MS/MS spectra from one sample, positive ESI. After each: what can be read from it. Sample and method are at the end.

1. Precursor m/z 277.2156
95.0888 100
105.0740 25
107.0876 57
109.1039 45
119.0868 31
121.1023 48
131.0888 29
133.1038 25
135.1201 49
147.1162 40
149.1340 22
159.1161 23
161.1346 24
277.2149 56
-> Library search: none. No formula scored well. By mass alone: 121.1023 C9H13+, 119.0868 C9H11+. Observed at 372 s.

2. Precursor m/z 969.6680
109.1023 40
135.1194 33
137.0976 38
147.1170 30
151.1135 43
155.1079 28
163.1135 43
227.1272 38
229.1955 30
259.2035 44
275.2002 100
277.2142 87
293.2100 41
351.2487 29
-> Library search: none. No formula scored well. By mass alone: 163.1135 C11H15O+, 155.1079 C9H15O2+, 151.1135 C10H15O+, 147.1170 C11H15+, 137.0976 C9H13O+, 109.1023 C8H13+. Observed at 490 s.

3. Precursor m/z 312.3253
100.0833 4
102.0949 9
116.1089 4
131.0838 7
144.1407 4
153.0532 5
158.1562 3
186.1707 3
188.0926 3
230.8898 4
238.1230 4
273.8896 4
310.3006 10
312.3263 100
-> Tentative composition C20H42NO+. Observed at 502 s.

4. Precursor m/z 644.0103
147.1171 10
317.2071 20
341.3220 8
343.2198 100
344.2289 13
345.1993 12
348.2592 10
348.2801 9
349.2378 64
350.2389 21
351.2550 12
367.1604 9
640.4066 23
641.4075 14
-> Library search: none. No formula scored well. By mass alone: 147.1171 C11H15+. Observed at 381 s.

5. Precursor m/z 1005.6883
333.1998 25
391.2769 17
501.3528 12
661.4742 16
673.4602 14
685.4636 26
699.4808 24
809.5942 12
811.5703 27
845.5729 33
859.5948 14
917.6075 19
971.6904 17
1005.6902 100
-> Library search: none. No formula scored well. Observed at 547 s.

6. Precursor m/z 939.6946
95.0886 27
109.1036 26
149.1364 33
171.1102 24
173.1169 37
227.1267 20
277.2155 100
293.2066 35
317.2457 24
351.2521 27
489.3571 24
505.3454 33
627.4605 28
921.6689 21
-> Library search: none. No formula scored well. Observed at 551 s.

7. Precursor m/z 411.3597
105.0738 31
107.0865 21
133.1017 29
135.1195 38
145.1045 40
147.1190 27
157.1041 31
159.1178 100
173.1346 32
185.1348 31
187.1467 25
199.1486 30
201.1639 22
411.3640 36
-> Composition C29H47O+; not identified further. This scan alone may not settle the call. Observed at 513 s.

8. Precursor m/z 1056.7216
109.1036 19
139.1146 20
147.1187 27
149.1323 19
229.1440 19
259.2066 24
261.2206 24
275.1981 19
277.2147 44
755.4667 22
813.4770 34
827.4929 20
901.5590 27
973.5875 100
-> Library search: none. No formula scored well. By mass alone: 147.1187 C11H15+. Observed at 490 s.

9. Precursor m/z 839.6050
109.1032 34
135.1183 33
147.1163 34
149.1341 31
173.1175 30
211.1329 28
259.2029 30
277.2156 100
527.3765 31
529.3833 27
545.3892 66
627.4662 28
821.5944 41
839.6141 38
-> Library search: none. No formula scored well. By mass alone: 149.1341 C11H17+, 135.1183 C10H15+. Observed at 551 s.

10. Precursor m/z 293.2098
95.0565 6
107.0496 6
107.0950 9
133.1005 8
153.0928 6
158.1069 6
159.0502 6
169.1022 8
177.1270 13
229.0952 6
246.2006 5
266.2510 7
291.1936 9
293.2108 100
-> Composition C18H29O3+; not identified further. This scan alone may not settle the call. Observed at 341 s.

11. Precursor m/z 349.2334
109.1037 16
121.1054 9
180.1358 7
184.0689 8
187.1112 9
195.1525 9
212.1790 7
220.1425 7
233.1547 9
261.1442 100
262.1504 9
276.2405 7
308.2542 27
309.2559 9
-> Tentative composition C19H34NaO4+. This scan alone may not settle the call. Observed at 417 s.

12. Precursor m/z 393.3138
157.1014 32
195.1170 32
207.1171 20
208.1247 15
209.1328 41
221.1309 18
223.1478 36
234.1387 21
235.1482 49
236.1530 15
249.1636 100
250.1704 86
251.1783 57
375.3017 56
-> Tentative composition C28H41O+. Observed at 477 s.
Assigned peaks: 157.1014: C12H13+ | 195.1170: C15H15+ | 207.1171: C16H15+ | 208.1247: C16H16+• | 209.1328: C16H17+ | 223.1478: C17H19+ | 235.1482: C18H19+ | 249.1636: C19H21+

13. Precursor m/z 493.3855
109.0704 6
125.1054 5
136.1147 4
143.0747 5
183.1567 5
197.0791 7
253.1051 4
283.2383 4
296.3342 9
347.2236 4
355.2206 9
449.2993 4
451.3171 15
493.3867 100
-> Composition C28H54NaO5+; not identified further. This ion alone may not settle the call. Observed at 472 s.

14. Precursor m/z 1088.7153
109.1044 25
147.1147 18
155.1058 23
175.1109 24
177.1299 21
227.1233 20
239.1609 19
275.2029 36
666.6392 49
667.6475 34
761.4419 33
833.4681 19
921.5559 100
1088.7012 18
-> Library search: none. No formula scored well. Observed at 481 s.

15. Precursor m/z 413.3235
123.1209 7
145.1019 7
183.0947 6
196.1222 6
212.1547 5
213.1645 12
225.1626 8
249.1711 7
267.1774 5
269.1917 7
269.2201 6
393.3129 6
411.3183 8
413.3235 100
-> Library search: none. No formula scored well. By mass alone: 145.1019 C11H13+. Observed at 443 s.

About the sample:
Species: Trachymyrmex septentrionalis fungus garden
Mass spectrometer: maXis
Sample metadata: treatment: PBS control; extract: dichloromethane:methanol 2:1; material: fungus garden; time: day 2
Dataset: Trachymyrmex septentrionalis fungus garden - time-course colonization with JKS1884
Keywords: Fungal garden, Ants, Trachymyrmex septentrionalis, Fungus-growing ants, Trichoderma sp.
